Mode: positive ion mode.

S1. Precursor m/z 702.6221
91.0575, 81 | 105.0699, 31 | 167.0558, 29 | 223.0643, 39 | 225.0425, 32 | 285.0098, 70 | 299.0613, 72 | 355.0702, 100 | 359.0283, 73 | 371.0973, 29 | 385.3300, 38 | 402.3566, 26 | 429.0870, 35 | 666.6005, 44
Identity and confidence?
Likely siloxane background ion. RT 12.2 min.

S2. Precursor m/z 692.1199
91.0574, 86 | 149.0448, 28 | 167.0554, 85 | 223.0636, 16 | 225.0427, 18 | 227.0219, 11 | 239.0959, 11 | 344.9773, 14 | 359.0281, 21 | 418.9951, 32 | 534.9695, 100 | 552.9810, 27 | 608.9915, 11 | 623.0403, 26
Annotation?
Fragments with one fitting formula: 149.0448 C5H9O5+. RT 10.9 min.

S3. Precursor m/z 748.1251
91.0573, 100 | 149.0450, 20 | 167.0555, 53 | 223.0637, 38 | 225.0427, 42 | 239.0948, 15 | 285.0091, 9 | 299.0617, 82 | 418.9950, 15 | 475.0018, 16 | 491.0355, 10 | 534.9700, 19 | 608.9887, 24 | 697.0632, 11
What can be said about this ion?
Likely siloxane background ion. RT 12.1 min.

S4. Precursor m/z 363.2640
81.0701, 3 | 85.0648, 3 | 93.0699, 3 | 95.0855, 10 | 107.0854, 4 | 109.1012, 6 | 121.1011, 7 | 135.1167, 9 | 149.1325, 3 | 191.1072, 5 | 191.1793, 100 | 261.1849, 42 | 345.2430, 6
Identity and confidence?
Best ion formula, uncertain: C21H35N2O3+. RT 11.0 min.
Annotated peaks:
- 95.0855 C7H11+
- 107.0854 C8H11+
- 109.1012 C8H13+
- 135.1167 C10H15+
- 191.1072 C12H15O2+
- 191.1793 C14H23+
- 261.1849 C17H25O2+

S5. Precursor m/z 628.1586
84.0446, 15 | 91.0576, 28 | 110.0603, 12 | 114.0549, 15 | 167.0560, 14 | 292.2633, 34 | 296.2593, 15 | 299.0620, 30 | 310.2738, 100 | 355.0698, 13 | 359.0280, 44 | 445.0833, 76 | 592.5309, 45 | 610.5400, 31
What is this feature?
Likely siloxane background ion. This scan alone may not settle the call. RT 11.9 min.

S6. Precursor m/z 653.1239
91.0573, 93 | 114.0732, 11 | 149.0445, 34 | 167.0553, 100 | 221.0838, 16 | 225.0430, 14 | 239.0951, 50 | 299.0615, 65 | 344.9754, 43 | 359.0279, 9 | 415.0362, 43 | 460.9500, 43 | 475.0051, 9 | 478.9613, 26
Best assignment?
Likely siloxane background ion. RT 10.9 min.

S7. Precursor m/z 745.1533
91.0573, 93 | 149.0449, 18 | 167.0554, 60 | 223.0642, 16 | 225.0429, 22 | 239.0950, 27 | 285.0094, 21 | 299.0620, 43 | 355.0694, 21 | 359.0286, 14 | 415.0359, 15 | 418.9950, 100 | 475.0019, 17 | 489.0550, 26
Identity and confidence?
Likely siloxane background ion. RT 12.2 min.

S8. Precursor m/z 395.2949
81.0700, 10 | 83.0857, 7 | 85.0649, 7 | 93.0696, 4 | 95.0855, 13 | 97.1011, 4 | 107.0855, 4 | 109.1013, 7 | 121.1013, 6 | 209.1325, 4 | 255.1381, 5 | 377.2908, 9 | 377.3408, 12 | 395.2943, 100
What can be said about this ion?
Best ion formula, uncertain: C27H39O2+. RT 11.4 min.
Annotated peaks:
- 81.0700 C6H9+
- 83.0857 C6H11+
- 85.0649 C5H9O+
- 93.0696 C7H9+
- 95.0855 C7H11+
- 97.1011 C7H13+
- 107.0855 C8H11+
- 109.1013 C8H13+
- 209.1325 C16H17+
- 255.1381 C17H19O2+
- 395.2943 C27H39O2+ precursor
Ranked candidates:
- Calcipotriol, C=C1C(=CC=C2CCCC3(C)C2CCC3C(C)C=CC(O)C2CC2)CC(O)CC1O as [M+H-H2O]+ (0.30)
- CC(CC#CC(C)(C)O)C1=CCC2C3=CC=C4CC(O)CCC4(C)C3CCC12C as [M+H]+ (0.04)
- not listed (0.66)

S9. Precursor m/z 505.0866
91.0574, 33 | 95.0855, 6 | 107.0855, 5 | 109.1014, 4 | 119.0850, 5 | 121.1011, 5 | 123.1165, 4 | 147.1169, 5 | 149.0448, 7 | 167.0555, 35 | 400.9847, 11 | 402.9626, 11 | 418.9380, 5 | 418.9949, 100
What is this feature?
Fragments with one fitting formula: 149.0448 C5H9O5+, 107.0855 C8H11+, 95.0855 C7H11+. RT 11.6 min.

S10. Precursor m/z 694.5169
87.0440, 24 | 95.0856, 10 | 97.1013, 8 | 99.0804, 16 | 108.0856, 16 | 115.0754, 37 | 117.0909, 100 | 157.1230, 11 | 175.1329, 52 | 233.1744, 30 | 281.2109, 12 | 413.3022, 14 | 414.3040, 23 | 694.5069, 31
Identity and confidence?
Fragments with one fitting formula: 117.0909 C6H13O2+, 115.0754 C6H11O2+, 99.0804 C6H11O+, 97.1013 C7H13+, 95.0856 C7H11+, 87.0440 C4H7O2+. RT 12.2 min.

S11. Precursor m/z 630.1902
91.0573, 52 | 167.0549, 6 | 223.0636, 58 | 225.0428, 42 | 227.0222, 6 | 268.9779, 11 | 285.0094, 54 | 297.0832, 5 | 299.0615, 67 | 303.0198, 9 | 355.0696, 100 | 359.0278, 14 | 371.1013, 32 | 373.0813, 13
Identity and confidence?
Likely siloxane background ion. RT 12.1 min.

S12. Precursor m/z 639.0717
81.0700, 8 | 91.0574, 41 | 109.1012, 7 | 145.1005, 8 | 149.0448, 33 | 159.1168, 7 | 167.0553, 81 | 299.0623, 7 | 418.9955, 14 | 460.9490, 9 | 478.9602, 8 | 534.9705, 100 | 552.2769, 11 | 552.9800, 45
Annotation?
Fragments with one fitting formula: 159.1168 C12H15+, 145.1005 C11H13+, 109.1012 C8H13+, 81.0700 C6H9+. RT 11.3 min.

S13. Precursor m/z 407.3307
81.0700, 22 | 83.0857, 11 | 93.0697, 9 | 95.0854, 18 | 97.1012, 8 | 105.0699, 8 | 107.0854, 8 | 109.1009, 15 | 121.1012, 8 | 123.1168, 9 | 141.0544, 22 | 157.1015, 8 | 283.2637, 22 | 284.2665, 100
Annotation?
Best ion formula, uncertain: C29H43O+. This scan alone may not settle the call. Much of the strong signal is not assigned to this ion. RT 11.5 min.

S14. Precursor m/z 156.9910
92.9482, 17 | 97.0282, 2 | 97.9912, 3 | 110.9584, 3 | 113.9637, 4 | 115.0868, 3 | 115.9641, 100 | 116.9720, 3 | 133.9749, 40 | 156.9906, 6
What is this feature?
Likely inorganic or metal-containing ion. RT 13.2 min.

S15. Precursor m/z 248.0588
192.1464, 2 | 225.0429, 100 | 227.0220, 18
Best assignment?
Likely siloxane background ion. RT 10.9 min.

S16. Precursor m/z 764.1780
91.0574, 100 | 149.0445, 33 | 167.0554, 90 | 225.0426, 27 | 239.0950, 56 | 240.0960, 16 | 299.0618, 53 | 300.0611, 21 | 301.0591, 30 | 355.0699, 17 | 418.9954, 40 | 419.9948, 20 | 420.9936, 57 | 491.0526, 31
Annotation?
Fragments with one fitting formula: 149.0445 C5H9O5+. RT 12.4 min.

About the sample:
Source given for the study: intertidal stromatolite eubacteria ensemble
MS platform: Q Exactive
Sample metadata: extract: methanol (100%); material: pool water (dissolved organic matter); site: S6; method: C18 reverse phase, positive ESI, Q Exactive; setting: stromatolite barrage pool
Project: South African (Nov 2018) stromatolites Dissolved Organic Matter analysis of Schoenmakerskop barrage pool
